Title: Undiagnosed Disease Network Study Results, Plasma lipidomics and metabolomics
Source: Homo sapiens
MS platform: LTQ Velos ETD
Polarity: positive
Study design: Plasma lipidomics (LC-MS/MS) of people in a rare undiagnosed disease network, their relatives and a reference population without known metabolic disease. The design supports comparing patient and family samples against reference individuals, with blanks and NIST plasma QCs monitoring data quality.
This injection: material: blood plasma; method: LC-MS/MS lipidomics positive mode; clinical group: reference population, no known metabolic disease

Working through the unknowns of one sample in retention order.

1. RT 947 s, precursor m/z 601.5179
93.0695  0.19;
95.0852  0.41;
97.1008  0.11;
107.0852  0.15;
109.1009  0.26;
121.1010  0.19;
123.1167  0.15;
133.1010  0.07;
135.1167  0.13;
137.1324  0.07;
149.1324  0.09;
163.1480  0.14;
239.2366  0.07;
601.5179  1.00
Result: Likely formula C39H70O5 ([M+H-H2O]+, ion C39H69O4+).
Peak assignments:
93.0695 C7H9+
95.0852 C7H11+
97.1008 C7H13+
107.0852 C8H11+
109.1009 C8H13+
121.1010 C9H13+
123.1167 C9H15+
133.1010 C10H13+
135.1167 C10H15+
137.1324 C10H17+
149.1324 C11H17+
163.1480 C12H19+
239.2366 C16H31O+
601.5179 C39H69O4+ (precursor)

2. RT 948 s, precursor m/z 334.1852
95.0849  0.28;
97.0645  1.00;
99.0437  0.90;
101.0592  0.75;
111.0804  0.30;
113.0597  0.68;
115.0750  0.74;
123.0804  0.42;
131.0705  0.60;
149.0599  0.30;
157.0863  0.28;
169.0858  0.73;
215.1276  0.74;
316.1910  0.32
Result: Tentative composition C15H28NO7+. The call may need more than this one scan.
Peak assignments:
95.0849 C7H11+
97.0645 C6H9O+
99.0437 C5H7O2+
101.0592 C5H9O2+
111.0804 C7H11O+
113.0597 C6H9O2+
115.0750 C6H11O2+
123.0804 C8H11O+
131.0705 C6H11O3+
149.0599 C9H9O2+ loss of C6H19NO5
157.0863 C8H13O3+ loss of C7H15NO4
169.0858 C9H13O3+ loss of C6H15NO4
215.1276 C11H19O4+ loss of C4H9NO3

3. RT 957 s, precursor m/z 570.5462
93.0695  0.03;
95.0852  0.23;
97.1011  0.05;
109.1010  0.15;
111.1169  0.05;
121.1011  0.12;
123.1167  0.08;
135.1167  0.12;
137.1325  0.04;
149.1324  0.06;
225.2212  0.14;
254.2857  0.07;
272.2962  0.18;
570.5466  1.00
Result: Fragments with one fitting formula: 149.1324 C11H17+, 137.1325 C10H17+, 135.1167 C10H15+, 123.1167 C9H15+, 121.1011 C9H13+, 111.1169 C8H15+, 109.1010 C8H13+, 97.1011 C7H13+, 95.0852 C7H11+, 93.0695 C7H9+.

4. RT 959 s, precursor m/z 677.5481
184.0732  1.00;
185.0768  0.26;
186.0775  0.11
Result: Tentative composition C37H76N2O6P+. The selected precursor is its M+2 isotope peak.

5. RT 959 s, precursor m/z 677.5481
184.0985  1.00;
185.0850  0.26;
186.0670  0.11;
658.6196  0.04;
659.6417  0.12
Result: Tentative composition C37H76N2O6P+. The selected precursor is its M+2 isotope peak.

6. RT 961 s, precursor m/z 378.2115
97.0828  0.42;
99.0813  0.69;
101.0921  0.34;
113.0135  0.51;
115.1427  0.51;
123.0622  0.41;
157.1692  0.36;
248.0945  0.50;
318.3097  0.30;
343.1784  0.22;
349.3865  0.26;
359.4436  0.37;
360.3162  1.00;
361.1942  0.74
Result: Tentative composition C17H32NO8+. This scan alone may not settle the call. Much of the strong signal is not assigned to this ion.

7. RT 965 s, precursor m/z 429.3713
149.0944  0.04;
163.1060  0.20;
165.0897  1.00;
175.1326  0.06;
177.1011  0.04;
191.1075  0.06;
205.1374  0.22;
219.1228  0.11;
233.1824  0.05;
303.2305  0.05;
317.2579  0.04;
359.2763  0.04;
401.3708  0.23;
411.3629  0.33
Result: Tentative composition C29H49O2+.

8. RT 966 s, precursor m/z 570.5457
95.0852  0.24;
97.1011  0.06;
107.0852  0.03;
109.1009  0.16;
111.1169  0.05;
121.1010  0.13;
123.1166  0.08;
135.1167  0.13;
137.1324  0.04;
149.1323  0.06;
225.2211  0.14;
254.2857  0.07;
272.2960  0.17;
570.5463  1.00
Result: Fragments with one fitting formula: 149.1323 C11H17+, 137.1324 C10H17+, 135.1167 C10H15+, 123.1166 C9H15+, 121.1010 C9H13+, 111.1169 C8H15+, 109.1009 C8H13+, 107.0852 C8H11+, 97.1011 C7H13+, 95.0852 C7H11+.
